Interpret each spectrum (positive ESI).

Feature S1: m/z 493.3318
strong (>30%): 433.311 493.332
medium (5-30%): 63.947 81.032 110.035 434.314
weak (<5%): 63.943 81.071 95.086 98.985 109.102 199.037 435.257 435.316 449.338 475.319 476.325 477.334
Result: By mass alone: 110.035 C4H4N3O+. No confident formula. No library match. It comes off at 7.9 min.

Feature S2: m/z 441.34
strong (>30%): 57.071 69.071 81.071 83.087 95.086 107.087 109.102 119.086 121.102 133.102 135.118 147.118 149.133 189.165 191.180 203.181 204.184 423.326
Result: By mass alone: 119.086 C9H11+, 109.102 C8H13+. No confident formula. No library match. It comes off at 7.9 min.

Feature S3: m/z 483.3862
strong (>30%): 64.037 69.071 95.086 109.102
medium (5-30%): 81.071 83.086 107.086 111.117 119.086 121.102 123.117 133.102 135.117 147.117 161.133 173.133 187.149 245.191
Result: By mass alone: 173.133 C13H17+, 119.086 C9H11+, 111.117 C8H15+, 109.102 C8H13+, 107.086 C8H11+, 95.086 C7H11+, 83.086 C6H11+, 81.071 C6H9+, 69.071 C5H9+. No confident formula. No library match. It comes off at 7.9 min.

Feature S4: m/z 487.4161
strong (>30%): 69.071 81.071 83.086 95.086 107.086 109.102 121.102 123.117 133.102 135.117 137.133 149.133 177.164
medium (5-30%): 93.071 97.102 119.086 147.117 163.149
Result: By mass alone: 163.149 C12H19+, 137.133 C10H17+, 119.086 C9H11+, 109.102 C8H13+, 107.086 C8H11+, 97.102 C7H13+, 95.086 C7H11+, 93.071 C7H9+, 83.086 C6H11+, 81.071 C6H9+, 69.071 C5H9+. No confident formula. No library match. It comes off at 7.9 min.

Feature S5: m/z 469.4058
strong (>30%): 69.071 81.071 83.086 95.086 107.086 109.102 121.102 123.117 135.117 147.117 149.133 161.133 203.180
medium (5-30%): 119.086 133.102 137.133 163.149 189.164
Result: By mass alone: 163.149 C12H19+, 137.133 C10H17+, 119.086 C9H11+, 109.102 C8H13+, 107.086 C8H11+, 95.086 C7H11+, 83.086 C6H11+, 81.071 C6H9+, 69.071 C5H9+. No confident formula. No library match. It comes off at 7.9 min.

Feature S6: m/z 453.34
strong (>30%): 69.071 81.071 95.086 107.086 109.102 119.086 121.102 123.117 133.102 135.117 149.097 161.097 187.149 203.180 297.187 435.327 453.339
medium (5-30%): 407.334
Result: By mass alone: 149.097 C10H13O+, 119.086 C9H11+, 109.102 C8H13+, 107.086 C8H11+, 95.086 C7H11+, 81.071 C6H9+, 69.071 C5H9+. No confident formula. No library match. It comes off at 8.0 min.

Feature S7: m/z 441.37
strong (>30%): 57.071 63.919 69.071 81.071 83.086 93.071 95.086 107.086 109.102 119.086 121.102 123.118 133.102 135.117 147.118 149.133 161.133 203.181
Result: By mass alone: 119.086 C9H11+, 109.102 C8H13+, 107.086 C8H11+, 95.086 C7H11+, 93.071 C7H9+. No confident formula. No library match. It comes off at 8.0 min.

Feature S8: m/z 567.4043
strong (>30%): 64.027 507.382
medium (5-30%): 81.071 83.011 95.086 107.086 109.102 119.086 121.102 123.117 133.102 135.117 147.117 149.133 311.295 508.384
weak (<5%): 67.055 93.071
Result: By mass alone: 119.086 C9H11+, 109.102 C8H13+, 107.086 C8H11+, 95.086 C7H11+, 81.071 C6H9+. No confident formula. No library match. It comes off at 8.0 min.

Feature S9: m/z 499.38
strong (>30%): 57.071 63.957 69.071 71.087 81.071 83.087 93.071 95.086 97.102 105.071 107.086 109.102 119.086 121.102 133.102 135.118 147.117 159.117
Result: By mass alone: 119.086 C9H11+, 109.102 C8H13+, 107.086 C8H11+, 97.102 C7H13+, 95.086 C7H11+. No confident formula. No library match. It comes off at 8.0 min.

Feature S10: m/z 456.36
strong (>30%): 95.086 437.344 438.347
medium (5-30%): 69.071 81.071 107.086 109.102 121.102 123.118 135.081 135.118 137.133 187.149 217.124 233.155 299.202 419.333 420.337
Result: By mass alone: 137.133 C10H17+, 135.081 C9H11O+, 109.102 C8H13+. No confident formula. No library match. It comes off at 8.0 min.

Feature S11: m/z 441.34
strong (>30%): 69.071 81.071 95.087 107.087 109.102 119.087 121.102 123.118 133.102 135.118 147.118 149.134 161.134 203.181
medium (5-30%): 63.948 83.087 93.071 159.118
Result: No confident formula. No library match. It comes off at 8.0 min.

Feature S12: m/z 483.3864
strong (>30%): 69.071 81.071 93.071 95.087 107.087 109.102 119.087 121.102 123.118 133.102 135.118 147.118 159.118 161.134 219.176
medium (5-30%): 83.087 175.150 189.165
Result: No confident formula. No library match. It comes off at 8.0 min.

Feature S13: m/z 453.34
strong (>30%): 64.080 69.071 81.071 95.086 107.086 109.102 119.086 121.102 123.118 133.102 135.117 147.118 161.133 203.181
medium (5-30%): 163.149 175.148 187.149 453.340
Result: By mass alone: 163.149 C12H19+, 119.086 C9H11+, 109.102 C8H13+, 107.086 C8H11+, 95.086 C7H11+. No confident formula. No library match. It comes off at 8.0 min.

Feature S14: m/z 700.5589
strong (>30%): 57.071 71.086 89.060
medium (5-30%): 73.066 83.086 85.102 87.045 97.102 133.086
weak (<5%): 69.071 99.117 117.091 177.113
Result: By mass alone: 97.102 C7H13+, 89.060 C4H9O2+, 87.045 C4H7O2+, 85.102 C6H13+, 83.086 C6H11+, 73.066 C4H9O+. No confident formula. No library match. It comes off at 8.1 min.

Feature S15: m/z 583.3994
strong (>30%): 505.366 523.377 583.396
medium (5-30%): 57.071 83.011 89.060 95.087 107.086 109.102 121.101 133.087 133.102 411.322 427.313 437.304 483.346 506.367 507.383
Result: By mass alone: 109.102 C8H13+, 107.086 C8H11+, 89.060 C4H9O2+, 57.071 C4H9+. No confident formula. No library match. It comes off at 8.1 min.

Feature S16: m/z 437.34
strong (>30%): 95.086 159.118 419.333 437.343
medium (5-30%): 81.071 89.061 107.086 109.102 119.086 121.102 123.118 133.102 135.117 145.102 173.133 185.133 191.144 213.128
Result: By mass alone: 173.133 C13H17+, 119.086 C9H11+, 109.102 C8H13+, 107.086 C8H11+, 95.086 C7H11+, 89.061 C4H9O2+, 81.071 C6H9+. No confident formula. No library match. It comes off at 8.2 min.

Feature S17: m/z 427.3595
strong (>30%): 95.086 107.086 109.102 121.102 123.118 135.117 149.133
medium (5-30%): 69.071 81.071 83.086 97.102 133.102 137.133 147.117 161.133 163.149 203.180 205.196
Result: By mass alone: 137.133 C10H17+, 109.102 C8H13+, 107.086 C8H11+, 97.102 C7H13+, 95.086 C7H11+, 81.071 C6H9+. No confident formula. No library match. It comes off at 8.2 min.

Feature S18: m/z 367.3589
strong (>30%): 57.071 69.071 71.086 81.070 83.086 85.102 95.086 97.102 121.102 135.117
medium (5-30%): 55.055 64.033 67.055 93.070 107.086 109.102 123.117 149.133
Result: By mass alone: 109.102 C8H13+, 107.086 C8H11+, 97.102 C7H13+, 95.086 C7H11+, 93.070 C7H9+, 85.102 C6H13+, 83.086 C6H11+, 81.070 C6H9+, 71.086 C5H11+, 69.071 C5H9+, 67.055 C5H7+. No confident formula. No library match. It comes off at 8.2 min.

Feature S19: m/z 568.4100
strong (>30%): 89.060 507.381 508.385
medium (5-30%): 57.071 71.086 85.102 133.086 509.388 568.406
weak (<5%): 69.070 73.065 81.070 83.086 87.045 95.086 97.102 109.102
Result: By mass alone: 89.060 C4H9O2+, 85.102 C6H13+, 71.086 C5H11+, 57.071 C4H9+. No confident formula. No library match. It comes off at 8.2 min.

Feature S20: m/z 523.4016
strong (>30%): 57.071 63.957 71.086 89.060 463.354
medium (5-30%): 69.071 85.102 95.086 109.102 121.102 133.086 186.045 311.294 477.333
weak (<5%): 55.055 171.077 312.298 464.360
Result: By mass alone: 109.102 C8H13+, 95.086 C7H11+, 89.060 C4H9O2+, 85.102 C6H13+, 71.086 C5H11+, 69.071 C5H9+. No confident formula. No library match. It comes off at 8.2 min.

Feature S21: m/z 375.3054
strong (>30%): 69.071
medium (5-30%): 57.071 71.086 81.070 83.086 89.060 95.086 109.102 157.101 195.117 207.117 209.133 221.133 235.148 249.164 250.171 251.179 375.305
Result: By mass alone: 157.101 C12H13+, 109.102 C8H13+, 95.086 C7H11+, 89.060 C4H9O2+, 83.086 C6H11+, 81.070 C6H9+, 71.086 C5H11+, 69.071 C5H9+, 57.071 C4H9+. No confident formula. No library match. It comes off at 8.3 min.

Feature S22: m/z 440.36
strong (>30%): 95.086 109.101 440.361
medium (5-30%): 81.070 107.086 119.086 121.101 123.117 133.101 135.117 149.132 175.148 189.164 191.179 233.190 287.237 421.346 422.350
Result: By mass alone: 119.086 C9H11+, 109.101 C8H13+, 107.086 C8H11+, 95.086 C7H11+, 81.070 C6H9+. No confident formula. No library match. It comes off at 8.3 min.

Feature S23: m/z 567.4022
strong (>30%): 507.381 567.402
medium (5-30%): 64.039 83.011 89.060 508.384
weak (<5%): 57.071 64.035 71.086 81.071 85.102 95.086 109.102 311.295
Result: By mass alone: 89.060 C4H9O2+. No confident formula. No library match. It comes off at 8.3 min.

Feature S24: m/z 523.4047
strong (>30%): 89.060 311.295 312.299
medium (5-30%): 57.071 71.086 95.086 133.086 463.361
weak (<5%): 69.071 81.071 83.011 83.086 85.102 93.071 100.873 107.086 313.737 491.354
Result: By mass alone: 95.086 C7H11+, 89.060 C4H9O2+, 71.086 C5H11+, 57.071 C4H9+. No confident formula. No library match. It comes off at 8.4 min.

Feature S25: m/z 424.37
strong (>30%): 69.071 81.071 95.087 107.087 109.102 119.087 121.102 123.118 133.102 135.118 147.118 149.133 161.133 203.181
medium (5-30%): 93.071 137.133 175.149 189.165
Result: No confident formula. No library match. It comes off at 8.5 min.

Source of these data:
Organism: Euphorbiaceae
Instrument: Q-Exactive Plus
Preparation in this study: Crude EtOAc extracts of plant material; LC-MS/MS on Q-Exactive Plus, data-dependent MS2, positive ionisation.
Setting: New Caledonia
Method: Q-Exactive Plus, ddMS2, positive mode
Extract: ethyl acetate
Material: plant crude extract
Data set: New Caledonian Euphorbiaceae part2
Accession: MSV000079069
